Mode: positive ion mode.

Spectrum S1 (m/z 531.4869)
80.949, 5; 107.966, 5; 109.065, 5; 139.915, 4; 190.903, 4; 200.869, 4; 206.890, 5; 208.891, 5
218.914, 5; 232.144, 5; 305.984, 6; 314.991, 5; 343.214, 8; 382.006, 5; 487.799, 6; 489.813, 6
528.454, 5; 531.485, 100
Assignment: Ion formula C32H64N2NaO2+; adduct and structure open. Another ion of the same compound would help confirm this. Observed at 7.1 min.

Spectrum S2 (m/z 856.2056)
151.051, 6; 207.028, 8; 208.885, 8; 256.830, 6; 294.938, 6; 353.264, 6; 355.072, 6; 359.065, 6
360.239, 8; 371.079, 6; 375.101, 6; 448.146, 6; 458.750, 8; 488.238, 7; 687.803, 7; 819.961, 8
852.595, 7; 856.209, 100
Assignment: Tentative composition C42H40NaO18+. What was isolated is the M+1 isotope of that ion. Observed at 6.8 min.

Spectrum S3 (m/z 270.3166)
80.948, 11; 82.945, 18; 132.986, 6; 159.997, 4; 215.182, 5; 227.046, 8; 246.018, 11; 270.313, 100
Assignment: Ion formula C18H40N+; adduct and structure open. This scan alone may not settle the call. Observed at 7.0 min.

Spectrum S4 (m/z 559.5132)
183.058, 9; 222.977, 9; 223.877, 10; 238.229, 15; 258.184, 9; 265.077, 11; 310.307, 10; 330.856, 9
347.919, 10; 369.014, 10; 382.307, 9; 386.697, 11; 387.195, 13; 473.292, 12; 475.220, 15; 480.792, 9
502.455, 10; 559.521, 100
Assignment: Ion formula C34H68N2NaO2+; adduct and structure open. Another ion of the same compound would help confirm this. Observed at 6.8 min.

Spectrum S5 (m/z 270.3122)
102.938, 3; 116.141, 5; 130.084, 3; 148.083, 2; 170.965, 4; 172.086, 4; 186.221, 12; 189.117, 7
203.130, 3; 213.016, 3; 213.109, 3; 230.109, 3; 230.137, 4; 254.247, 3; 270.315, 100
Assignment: Ion formula C18H40N+; adduct and structure open. This scan alone may not settle the call. Observed at 7.5 min.

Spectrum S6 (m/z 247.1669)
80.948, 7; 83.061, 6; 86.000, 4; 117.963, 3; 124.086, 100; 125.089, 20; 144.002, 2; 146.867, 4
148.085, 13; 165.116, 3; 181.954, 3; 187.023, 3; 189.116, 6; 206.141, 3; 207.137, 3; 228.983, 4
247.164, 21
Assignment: Tentative composition C12H19N6+. This scan alone may not settle the call. (p = 0.90). Observed at 7.1 min.
Peaks:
- 83.061 = C4H7N2+
- 124.086 = C6H10N3+
- 148.085 = C8H10N3+ loss of C4H9N3
- 247.164 = C12H19N6+ precursor

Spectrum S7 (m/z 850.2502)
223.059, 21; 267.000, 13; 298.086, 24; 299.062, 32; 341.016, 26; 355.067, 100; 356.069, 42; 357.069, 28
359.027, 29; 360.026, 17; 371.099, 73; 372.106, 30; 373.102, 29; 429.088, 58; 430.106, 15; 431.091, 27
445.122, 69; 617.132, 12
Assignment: Likely siloxane background ion. This scan alone may not settle the call. (p = 0.93). Observed at 6.8 min.

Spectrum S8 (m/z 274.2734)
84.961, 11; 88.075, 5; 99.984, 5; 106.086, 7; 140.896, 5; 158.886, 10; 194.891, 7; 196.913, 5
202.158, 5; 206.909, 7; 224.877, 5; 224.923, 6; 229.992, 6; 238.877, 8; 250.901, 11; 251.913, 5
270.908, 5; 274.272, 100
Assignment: Tentative composition C16H36NO2+. Observed at 7.5 min.

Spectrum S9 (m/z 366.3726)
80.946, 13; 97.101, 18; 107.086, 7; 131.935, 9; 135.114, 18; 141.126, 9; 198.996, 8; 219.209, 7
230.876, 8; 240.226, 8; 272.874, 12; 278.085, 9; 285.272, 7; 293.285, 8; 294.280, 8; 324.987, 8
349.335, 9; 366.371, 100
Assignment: Tentative composition C24H48NO+. This scan alone may not settle the call. Observed at 6.4 min.

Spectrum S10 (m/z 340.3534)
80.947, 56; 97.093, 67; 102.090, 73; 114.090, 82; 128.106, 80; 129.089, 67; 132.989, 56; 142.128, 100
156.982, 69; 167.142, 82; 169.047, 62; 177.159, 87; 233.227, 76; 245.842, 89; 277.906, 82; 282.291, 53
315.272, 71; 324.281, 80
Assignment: Tentative composition C22H46NO+. This scan alone may not settle the call. Observed at 6.4 min.

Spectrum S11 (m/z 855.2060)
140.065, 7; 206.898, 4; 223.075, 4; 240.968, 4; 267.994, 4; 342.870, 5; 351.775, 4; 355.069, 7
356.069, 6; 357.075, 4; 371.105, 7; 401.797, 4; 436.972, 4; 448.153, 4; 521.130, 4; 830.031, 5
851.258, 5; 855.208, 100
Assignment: Tentative composition C42H40NaO18+. This scan alone may not settle the call. Observed at 6.9 min.

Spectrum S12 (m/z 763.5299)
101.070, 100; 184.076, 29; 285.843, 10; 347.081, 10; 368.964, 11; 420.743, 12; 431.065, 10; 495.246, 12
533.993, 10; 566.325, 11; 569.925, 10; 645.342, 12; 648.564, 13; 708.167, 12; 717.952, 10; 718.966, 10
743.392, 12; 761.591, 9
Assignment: Tentatively the lipid SM 38:7;O3 (C43H75N2O7P, [M+H]+). This scan alone may not settle the call. (p = 0.63). Observed at 6.4 min.
Peaks:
- 101.070 = C4H9N2O+
- 184.076 = C12H10NO+
- 495.246 = C26H40O7P+
- 566.325 = C30H49NO7P+

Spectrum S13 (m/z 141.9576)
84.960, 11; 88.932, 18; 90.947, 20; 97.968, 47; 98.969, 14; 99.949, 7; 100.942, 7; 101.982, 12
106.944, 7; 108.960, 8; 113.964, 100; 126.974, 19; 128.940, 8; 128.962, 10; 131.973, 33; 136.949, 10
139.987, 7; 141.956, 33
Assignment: Likely inorganic or metal-containing ion. (p = 0.80). Observed at 7.6 min.

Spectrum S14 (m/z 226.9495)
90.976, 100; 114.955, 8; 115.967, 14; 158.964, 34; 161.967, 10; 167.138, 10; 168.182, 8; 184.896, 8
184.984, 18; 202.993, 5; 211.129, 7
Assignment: Likely salt cluster ion: C3H3O6Na4+. This scan alone may not settle the call. (p = 0.93). Observed at 7.4 min.

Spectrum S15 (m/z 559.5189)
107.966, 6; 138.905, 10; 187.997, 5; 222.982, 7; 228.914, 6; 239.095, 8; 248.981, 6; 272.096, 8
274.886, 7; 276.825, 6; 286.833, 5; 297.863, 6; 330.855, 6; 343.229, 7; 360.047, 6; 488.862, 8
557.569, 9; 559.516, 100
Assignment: Tentative composition C34H68N2NaO2+. Another ion of the same compound would help confirm this. Observed at 7.1 min.

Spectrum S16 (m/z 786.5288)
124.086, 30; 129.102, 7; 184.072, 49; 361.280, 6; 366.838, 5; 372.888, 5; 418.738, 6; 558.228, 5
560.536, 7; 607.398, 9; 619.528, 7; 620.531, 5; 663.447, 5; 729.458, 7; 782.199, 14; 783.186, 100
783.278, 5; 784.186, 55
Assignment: Tentative composition C42H77NO10P+. Some main peaks are unassigned, so the spectrum may be mixed. Observed at 6.4 min.

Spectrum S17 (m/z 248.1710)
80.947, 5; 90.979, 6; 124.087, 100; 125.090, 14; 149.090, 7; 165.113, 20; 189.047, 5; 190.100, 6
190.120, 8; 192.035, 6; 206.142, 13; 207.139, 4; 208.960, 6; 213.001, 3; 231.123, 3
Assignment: Tentative composition C12H19N6+. What was isolated is the M+1 isotope of that ion. (p = 0.85). Observed at 7.3 min.

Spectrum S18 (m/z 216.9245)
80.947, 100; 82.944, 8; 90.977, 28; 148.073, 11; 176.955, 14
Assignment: Likely salt cluster ion: C2O2ClF3Na3+. This scan alone may not settle the call. (p = 0.95). Observed at 7.4 min.

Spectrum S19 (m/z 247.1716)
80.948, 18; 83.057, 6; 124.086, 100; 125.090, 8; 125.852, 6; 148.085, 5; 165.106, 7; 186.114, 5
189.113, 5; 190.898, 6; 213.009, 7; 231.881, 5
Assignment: Tentative composition C16H23O2+. This scan alone may not settle the call. (p = 0.58). Observed at 7.1 min.

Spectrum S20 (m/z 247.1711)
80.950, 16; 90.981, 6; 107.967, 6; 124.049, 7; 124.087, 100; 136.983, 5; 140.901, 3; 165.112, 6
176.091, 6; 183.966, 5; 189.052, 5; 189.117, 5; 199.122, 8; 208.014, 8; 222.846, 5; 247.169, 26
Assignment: Tentative composition C16H23O2+. This scan alone may not settle the call. (p = 0.76). Observed at 6.6 min.

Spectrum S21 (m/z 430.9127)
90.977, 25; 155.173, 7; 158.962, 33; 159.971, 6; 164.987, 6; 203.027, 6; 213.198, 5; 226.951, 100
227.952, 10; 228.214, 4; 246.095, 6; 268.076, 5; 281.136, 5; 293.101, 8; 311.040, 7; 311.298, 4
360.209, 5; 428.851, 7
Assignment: Likely inorganic or metal-containing ion. (p = 0.80). Observed at 7.5 min.

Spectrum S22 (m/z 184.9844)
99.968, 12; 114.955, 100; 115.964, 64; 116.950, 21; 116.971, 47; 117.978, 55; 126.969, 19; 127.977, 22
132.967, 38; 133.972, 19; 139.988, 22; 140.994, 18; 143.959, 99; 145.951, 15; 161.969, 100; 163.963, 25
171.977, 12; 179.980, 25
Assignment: Likely inorganic or metal-containing ion. (p = 0.80). Observed at 7.5 min.

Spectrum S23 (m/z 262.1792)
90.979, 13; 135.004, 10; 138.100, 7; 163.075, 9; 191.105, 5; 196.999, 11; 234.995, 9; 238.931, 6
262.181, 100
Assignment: Tentative composition C16H24NO2+. This scan alone may not settle the call. Observed at 7.5 min.

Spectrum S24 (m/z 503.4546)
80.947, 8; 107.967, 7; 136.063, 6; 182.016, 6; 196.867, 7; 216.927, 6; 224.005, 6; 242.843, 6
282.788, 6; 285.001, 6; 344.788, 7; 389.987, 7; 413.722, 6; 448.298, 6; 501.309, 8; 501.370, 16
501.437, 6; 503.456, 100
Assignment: Ion formula C30H60N2NaO2+; adduct and structure open. Another ion of the same compound would help confirm this. Observed at 6.5 min.

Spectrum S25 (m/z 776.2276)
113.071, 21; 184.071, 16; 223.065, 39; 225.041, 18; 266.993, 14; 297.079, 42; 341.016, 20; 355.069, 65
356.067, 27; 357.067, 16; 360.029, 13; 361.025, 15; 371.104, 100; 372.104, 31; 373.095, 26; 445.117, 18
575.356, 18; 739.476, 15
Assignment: Likely siloxane background ion. This scan alone may not settle the call. (p = 0.93). Observed at 6.5 min.

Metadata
Acquired on: maXis
Study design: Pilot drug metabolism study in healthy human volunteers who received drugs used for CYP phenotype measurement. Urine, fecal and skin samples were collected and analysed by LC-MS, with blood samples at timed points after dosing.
Run type: blank
Project: DrugMetabolism
Tags: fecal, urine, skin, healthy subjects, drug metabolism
